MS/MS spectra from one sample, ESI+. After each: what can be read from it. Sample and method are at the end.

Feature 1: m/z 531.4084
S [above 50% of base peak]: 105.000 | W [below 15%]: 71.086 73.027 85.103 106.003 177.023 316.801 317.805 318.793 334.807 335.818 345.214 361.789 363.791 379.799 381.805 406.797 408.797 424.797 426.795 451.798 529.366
Peaks explained: 105.000 C3H5O2S+, 85.103 C6H13+, 73.027 C3H5O2+, 71.086 C5H11+. Tentatively Didodecyl 3,3'-sulphinylbispropionate, CCCCCCCCCCCCOC(=O)CC[S+]([O-])CCC(=O)OCCCCCCCCCCCC or a related isomer (C30H58O5S, [M+H]+). Observed at 10.1 min.
Chance of each structure for C30H58O5S [M+H]+: Didodecyl 3,3'-sulphinylbispropionate, CCCCCCCCCCCCOC(=O)CC[S+]([O-])CCC(=O)OCCCCCCCCCCCC: 0.66 | none of these: 0.34

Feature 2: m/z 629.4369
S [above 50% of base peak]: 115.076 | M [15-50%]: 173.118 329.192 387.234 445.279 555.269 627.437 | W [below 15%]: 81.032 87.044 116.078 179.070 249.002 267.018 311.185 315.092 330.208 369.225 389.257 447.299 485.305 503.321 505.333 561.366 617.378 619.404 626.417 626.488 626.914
By mass alone: 87.044 C4H7O2+. Observed at 8.7 min.

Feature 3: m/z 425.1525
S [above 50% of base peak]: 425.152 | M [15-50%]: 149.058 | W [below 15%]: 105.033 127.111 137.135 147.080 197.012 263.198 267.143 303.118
Tentative composition C22H26NaO7+. This scan alone may not settle the call. Observed at 6.0 min.

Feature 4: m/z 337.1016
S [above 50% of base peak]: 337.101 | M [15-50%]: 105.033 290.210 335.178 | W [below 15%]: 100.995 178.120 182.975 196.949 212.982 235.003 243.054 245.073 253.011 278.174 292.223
Tentative composition C18H18NaO5+. This ion alone may not settle the call. Observed at 4.6 min.

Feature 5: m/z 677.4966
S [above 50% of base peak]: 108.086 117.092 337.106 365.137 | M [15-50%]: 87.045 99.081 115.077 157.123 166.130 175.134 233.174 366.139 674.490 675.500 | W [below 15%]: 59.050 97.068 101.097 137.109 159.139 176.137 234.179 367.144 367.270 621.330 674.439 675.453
By mass alone: 87.045 C4H7O2+, 59.050 C3H7O+. Observed at 9.0 min.

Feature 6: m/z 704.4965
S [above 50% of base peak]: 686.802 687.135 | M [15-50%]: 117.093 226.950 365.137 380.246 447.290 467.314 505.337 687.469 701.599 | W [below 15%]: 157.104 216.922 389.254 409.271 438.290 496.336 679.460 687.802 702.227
Mass differences fit NH3 to 687.469. By mass alone: 117.093 C6H13O2+. Observed at 12.0 min.

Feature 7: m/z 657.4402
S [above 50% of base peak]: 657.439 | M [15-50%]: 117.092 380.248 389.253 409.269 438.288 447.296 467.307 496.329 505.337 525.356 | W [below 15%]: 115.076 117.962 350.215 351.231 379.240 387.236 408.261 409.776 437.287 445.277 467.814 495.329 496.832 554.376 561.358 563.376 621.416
Mass differences fit 2 H2O to 621.416. Observed at 11.3 min.

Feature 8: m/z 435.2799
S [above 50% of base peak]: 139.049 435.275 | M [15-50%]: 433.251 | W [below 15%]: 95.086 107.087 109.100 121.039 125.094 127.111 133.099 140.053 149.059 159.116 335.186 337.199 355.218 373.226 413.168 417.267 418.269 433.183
Mass differences fit H2O to 417.267. By mass alone: 107.087 C8H11+, 95.086 C7H11+. Observed at 5.3 min.

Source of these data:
Organism or sample type: Homo sapiens
Acquired on: maXis
Preparation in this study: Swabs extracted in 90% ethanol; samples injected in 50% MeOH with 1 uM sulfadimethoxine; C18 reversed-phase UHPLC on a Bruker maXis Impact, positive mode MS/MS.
Sample metadata: treatment: before probiotic supplement; material: rectal swab; method: C18 RP-UHPLC, positive, Bruker maXis Impact; clinical group: pregnant
Project: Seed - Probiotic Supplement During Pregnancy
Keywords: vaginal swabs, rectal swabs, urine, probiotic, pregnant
